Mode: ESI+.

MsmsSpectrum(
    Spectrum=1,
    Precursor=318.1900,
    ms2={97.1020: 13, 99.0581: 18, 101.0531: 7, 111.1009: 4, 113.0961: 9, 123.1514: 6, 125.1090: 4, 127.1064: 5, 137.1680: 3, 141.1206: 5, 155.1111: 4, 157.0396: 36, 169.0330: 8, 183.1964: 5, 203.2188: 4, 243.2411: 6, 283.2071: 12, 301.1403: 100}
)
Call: The ion is C15H28NO6+. This scan alone may not settle the call. Much of the strong signal is not assigned to this ion. Retention time: 13.4 min.

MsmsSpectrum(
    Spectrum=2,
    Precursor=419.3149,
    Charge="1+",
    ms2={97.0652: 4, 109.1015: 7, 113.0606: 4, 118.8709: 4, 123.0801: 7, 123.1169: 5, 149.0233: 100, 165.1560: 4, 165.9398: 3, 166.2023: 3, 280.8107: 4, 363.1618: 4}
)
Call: [M+H]+ of C26H42O4; a weak lead is Diisononyl phthalate, CC(C)CCCCCCOC(=O)c1ccccc1C(=O)OCCCCCCC(C)C or something close to it. Likely class: Benzene and substituted derivatives. Retention time: 13.4 min.
Possible structures for C26H42O4 [M+H]+ (probability): Diisononyl phthalate, CC(C)CCCCCCOC(=O)c1ccccc1C(=O)OCCCCCCC(C)C: 60%; Octyl decyl phthalate, CCCCCCCCCCOC(=O)c1ccccc1C(=O)OCCCCCCCC: 3%; Dinonyl phthalate, CCCCCCCCCOC(=O)c1ccccc1C(=O)OCCCCCCCCC: 3%; something else: 34%
Assigned peaks: 149.0233: C8H5O3+; 123.1169: C9H15+; 123.0801: C8H11O+; 109.1015: C8H13+

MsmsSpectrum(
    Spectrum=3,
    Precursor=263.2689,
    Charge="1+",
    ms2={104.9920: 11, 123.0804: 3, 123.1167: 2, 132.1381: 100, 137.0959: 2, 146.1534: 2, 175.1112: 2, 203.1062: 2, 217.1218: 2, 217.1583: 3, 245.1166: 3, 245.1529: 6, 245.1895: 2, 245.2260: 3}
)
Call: Ion formula probably C14H35N2O2+. Retention time: 13.4 min.
Assigned peaks: 132.1381: C7H18NO+

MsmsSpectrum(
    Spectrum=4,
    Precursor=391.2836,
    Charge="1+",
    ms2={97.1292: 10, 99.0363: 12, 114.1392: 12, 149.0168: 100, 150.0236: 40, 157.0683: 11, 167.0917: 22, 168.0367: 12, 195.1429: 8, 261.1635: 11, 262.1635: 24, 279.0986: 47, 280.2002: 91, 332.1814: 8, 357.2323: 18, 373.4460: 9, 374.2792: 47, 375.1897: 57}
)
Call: Ion formula probably C24H39O4+. This scan alone may not settle the call. Much of the strong signal is not assigned to this ion. Retention time: 13.4 min.

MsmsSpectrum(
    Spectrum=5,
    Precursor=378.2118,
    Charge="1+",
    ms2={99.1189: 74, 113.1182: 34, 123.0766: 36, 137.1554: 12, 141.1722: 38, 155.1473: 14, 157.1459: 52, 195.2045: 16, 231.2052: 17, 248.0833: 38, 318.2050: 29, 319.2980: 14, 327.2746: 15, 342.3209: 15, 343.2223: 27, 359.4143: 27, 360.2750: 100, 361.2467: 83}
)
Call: Ion formula probably C17H32NO8+. This scan alone may not settle the call. Retention time: 13.5 min.

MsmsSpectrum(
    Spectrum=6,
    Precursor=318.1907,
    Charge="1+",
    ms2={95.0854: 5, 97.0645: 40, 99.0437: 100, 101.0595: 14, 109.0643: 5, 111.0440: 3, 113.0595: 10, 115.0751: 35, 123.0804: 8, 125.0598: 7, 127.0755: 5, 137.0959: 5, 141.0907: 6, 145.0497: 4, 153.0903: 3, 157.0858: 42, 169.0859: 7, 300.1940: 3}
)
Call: C15H28NO6+; most likely C15H24O6 as [M+NH4]+. No structure assigned. Retention time: 13.5 min.
Possible structures for C15H24O6 [M+NH4]+ (probability): CC=COC1C(C2COC(C)(C)O2)OC2OC(C)(C)OC21: 11%; something else: 89%
Assigned peaks: 169.0859: C9H13O3+; 157.0858: C8H13O3+; 145.0497: C6H9O4+; 141.0907: C8H13O2+; 137.0959: C9H13O+; 127.0755: C7H11O2+; 125.0598: C7H9O2+; 123.0804: C8H11O+; 115.0751: C6H11O2+; 113.0595: C6H9O2+; 109.0643: C7H9O+; 101.0595: C5H9O2+; 99.0437: C5H7O2+; 97.0645: C6H9O+; 95.0854: C7H11+

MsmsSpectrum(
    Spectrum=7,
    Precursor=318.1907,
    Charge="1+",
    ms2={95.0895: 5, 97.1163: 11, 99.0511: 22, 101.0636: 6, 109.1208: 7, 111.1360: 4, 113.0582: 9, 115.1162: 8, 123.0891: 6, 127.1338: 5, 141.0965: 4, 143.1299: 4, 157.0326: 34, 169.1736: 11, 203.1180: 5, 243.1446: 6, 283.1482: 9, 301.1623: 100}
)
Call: C15H28NO6+; most likely C15H24O6 as [M+NH4]+. No structure assigned. This scan alone may not settle the call. Retention time: 13.5 min.
Possible structures for C15H24O6 [M+NH4]+ (probability): CC=COC1C(C2COC(C)(C)O2)OC2OC(C)(C)OC21: 10%; something else: 90%
Assigned peaks: 301.1623: C15H25O6+ (NH3 lost)

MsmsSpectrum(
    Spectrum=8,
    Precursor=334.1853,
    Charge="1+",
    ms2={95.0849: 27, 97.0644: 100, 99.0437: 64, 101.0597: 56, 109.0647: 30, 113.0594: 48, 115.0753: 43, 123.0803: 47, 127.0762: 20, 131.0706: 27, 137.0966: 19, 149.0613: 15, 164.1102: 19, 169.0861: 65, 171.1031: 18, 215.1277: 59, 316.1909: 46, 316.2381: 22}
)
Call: Ion formula probably C15H28NO7+. This spectrum alone may not be enough to confirm it. Retention time: 13.5 min.
Assigned peaks: 215.1277: C11H19O4+; 171.1031: C12H13N+•; 169.0861: C9H13O3+; 137.0966: C9H13O+; 131.0706: C6H11O3+; 127.0762: C7H11O2+; 123.0803: C8H11O+; 115.0753: C6H11O2+; 113.0594: C6H9O2+; 109.0647: C7H9O+; 101.0597: C5H9O2+; 99.0437: C5H7O2+; 97.0644: C6H9O+; 95.0849: C7H11+

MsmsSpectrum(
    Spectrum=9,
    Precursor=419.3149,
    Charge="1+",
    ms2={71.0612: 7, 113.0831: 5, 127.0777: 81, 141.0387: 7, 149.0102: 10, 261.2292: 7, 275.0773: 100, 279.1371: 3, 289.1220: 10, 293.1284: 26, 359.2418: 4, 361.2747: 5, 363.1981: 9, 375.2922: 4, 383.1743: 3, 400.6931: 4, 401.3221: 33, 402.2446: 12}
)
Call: Ion formula probably C26H43O4+. This scan alone may not settle the call. Much of the strong signal is not assigned to this ion. Retention time: 13.5 min.

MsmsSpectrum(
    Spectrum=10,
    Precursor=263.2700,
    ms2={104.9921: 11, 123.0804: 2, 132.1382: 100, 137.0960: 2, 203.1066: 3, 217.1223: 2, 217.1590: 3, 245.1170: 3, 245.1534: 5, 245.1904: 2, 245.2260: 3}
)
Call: Ion formula probably C14H35N2O2+. Retention time: 13.5 min.
Assigned peaks: 132.1382: C7H18NO+

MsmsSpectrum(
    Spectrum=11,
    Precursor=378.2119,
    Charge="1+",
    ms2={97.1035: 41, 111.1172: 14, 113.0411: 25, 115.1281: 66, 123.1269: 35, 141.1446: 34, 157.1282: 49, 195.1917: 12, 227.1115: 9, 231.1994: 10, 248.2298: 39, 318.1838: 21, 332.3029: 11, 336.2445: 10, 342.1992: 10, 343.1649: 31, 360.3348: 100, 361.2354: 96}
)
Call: Ion formula probably C17H32NO8+. This scan alone may not settle the call. Retention time: 13.6 min.

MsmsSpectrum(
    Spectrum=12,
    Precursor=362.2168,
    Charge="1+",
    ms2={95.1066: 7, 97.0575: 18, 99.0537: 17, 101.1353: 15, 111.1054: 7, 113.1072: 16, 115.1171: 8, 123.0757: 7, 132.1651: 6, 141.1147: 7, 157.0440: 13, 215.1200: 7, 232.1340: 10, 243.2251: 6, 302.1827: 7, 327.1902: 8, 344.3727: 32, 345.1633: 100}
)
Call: The ion is C17H32NO7+. This scan alone may not settle the call. Retention time: 13.6 min.

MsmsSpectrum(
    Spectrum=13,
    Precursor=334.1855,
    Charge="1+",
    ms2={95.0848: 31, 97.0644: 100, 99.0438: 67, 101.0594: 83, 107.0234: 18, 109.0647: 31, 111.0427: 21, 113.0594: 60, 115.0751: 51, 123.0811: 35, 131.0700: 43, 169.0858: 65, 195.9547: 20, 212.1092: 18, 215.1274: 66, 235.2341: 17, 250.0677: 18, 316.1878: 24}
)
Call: Ion formula probably C15H28NO7+. This spectrum alone may not be enough to confirm it. Retention time: 13.6 min.
Assigned peaks: 215.1274: C11H19O4+; 169.0858: C9H13O3+; 131.0700: C6H11O3+; 123.0811: C8H11O+; 115.0751: C6H11O2+; 113.0594: C6H9O2+; 109.0647: C7H9O+; 101.0594: C5H9O2+; 99.0438: C5H7O2+; 97.0644: C6H9O+; 95.0848: C7H11+

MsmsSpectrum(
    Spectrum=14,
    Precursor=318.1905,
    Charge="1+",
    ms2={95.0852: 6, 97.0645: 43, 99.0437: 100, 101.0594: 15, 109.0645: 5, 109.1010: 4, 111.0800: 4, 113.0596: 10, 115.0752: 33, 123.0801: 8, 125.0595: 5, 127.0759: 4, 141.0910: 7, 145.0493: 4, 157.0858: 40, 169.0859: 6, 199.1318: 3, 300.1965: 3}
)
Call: C15H28NO6+; most likely C15H24O6 as [M+NH4]+. No structure assigned. Retention time: 13.7 min.
Possible structures for C15H24O6 [M+NH4]+ (probability): CC=COC1C(C2COC(C)(C)O2)OC2OC(C)(C)OC21: 11%; something else: 89%
Assigned peaks: 169.0859: C9H13O3+; 157.0858: C8H13O3+; 145.0493: C6H9O4+; 141.0910: C8H13O2+; 125.0595: C7H9O2+; 123.0801: C8H11O+; 115.0752: C6H11O2+; 113.0596: C6H9O2+; 109.0645: C7H9O+; 101.0594: C5H9O2+; 99.0437: C5H7O2+; 97.0645: C6H9O+; 95.0852: C7H11+

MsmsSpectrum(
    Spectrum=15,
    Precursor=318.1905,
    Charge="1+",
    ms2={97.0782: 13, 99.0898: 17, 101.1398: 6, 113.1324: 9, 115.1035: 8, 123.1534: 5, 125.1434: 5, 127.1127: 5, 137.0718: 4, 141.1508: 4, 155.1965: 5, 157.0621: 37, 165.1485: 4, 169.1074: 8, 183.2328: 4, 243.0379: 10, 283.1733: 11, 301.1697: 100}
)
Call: The ion is C15H28NO6+. This scan alone may not settle the call. Much of the strong signal is not assigned to this ion. Retention time: 13.7 min.

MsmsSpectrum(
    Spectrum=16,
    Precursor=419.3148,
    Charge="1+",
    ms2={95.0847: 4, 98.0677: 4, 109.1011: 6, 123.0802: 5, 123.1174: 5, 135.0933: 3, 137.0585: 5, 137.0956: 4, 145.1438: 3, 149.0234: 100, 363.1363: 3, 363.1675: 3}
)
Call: [M+H]+ of C26H42O4; a weak lead is Diisononyl phthalate, CC(C)CCCCCCOC(=O)c1ccccc1C(=O)OCCCCCCC(C)C or something close to it. Likely class: Benzene and substituted derivatives. Retention time: 13.7 min.
Possible structures for C26H42O4 [M+H]+ (probability): Diisononyl phthalate, CC(C)CCCCCCOC(=O)c1ccccc1C(=O)OCCCCCCC(C)C: 60%; Octyl decyl phthalate, CCCCCCCCCCOC(=O)c1ccccc1C(=O)OCCCCCCCC: 3%; Dinonyl phthalate, CCCCCCCCCOC(=O)c1ccccc1C(=O)OCCCCCCCCC: 3%; something else: 34%
Assigned peaks: 149.0234: C8H5O3+; 137.0956: C9H13O+; 137.0585: C8H9O2+; 123.1174: C9H15+; 123.0802: C8H11O+; 109.1011: C8H13+; 95.0847: C7H11+

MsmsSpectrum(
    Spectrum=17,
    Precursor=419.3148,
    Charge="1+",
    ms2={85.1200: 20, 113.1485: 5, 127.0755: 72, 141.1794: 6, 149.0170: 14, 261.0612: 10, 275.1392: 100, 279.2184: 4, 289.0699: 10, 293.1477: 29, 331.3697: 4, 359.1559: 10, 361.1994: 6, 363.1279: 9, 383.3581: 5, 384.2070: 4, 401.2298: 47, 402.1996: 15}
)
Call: The ion is C26H43O4+. This scan alone may not settle the call. Much of the strong signal is not assigned to this ion. Retention time: 13.7 min.

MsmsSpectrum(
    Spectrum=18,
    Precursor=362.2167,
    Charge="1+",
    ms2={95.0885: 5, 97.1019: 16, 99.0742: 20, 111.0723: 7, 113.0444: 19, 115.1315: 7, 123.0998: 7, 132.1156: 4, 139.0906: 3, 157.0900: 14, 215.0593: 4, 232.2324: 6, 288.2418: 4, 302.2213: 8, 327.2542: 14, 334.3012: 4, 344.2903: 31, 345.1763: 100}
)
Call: The ion is C17H32NO7+. This scan alone may not settle the call. Retention time: 13.8 min.

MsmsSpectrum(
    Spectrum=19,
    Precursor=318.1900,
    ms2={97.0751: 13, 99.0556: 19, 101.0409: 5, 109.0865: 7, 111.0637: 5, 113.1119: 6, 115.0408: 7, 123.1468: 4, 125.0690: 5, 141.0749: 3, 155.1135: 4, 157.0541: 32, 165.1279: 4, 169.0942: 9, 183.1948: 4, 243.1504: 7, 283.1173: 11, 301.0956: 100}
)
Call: The ion is C15H28NO6+. This scan alone may not settle the call. Much of the strong signal is not assigned to this ion. Retention time: 13.8 min.

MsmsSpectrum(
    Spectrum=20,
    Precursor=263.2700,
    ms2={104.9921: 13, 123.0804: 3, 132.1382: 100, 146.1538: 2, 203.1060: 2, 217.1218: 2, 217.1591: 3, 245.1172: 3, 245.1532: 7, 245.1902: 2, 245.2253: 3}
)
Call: Ion formula probably C14H35N2O2+. Retention time: 13.8 min.
Assigned peaks: 132.1382: C7H18NO+

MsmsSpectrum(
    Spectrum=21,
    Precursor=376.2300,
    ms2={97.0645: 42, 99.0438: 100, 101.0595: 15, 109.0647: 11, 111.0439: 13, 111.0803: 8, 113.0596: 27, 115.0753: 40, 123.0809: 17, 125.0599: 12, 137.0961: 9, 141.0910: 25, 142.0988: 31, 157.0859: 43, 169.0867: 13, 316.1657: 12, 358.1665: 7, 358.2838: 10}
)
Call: Tentative formulas, best first: C16H35NNaO7+ (score 0.78, explains 89%); C18H34NO7+ (score 0.21, explains 89%). If right, neutral C16H35NO7, [M+Na]+. Under C16H35NNaO7+: main product ions: 169.0867 C9H13O3+, 157.0859 C8H13O3+, 141.0910 C8H13O2+, 137.0961 C9H13O+, 125.0599 C7H9O2+, 123.0809 C8H11O+, 115.0753 C6H11O2+, 113.0596 C6H9O2+, 111.0803 C7H11O+, 111.0439 C6H7O2+, 109.0647 C7H9O+, 101.0595 C5H9O2+, 99.0438 C5H7O2+, 97.0645 C6H9O+. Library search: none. Retention time: 13.9 min.

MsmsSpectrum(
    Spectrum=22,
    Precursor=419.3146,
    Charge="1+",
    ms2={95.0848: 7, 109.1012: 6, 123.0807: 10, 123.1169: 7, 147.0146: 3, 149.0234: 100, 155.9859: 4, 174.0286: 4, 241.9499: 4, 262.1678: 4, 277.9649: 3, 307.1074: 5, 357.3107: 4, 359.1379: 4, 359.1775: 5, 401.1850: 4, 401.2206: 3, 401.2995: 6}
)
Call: C26H43O4+; most likely C26H42O4 as [M+H]+. No structure assigned. This scan alone may not settle the call. Retention time: 13.9 min.
Possible structures for C26H42O4 [M+H]+ (probability): 2-(16-methylheptadecoxycarbonyl)benzoic acid, CC(C)CCCCCCCCCCCCCCCOC(=O)c1ccccc1C(=O)O: 5%; CCCCCC=CC=CCOC(=O)C(CCC)C(=O)OCC=CC=CCCCCC: 4%; Diisononyl phthalate, CC(C)CCCCCCOC(=O)c1ccccc1C(=O)OCCCCCCC(C)C: 4%; 2-octadecoxycarbonylbenzoic acid, CCCCCCCCCCCCCCCCCCOC(=O)c1ccccc1C(=O)O: 3%; something else: 84%
Assigned peaks: 149.0234: C8H5O3+; 123.1169: C9H15+; 123.0807: C8H11O+; 109.1012: C8H13+; 95.0848: C7H11+

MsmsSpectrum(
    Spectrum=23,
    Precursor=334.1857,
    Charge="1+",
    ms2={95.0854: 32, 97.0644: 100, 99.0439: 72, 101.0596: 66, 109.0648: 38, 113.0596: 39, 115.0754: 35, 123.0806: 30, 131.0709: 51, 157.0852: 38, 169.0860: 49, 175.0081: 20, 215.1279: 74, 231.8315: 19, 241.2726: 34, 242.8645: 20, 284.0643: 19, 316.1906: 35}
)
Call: Ion formula probably C15H28NO7+. This spectrum alone may not be enough to confirm it. Retention time: 13.9 min.
Assigned peaks: 215.1279: C11H19O4+; 169.0860: C9H13O3+; 157.0852: C8H13O3+; 131.0709: C6H11O3+; 123.0806: C8H11O+; 115.0754: C6H11O2+; 113.0596: C6H9O2+; 109.0648: C7H9O+; 101.0596: C5H9O2+; 99.0439: C5H7O2+; 97.0644: C6H9O+; 95.0854: C7H11+

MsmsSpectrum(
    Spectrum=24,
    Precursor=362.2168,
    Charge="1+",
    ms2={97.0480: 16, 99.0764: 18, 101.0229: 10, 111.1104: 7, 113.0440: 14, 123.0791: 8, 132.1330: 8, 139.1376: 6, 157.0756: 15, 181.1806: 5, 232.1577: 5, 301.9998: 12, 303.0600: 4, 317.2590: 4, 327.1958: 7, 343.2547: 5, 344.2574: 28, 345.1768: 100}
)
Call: The ion is C17H32NO7+. This scan alone may not settle the call. Retention time: 14.0 min.

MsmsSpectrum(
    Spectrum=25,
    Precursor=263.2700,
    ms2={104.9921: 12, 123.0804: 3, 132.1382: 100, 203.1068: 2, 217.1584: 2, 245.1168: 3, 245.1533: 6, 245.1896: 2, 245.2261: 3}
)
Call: Ion formula probably C14H35N2O2+. Retention time: 14.0 min.
Assigned peaks: 132.1382: C7H18NO+

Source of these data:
Acquired on: LTQ Velos ETD
Run type: blank
Method: LC-MS/MS lipidomics, positive mode
Data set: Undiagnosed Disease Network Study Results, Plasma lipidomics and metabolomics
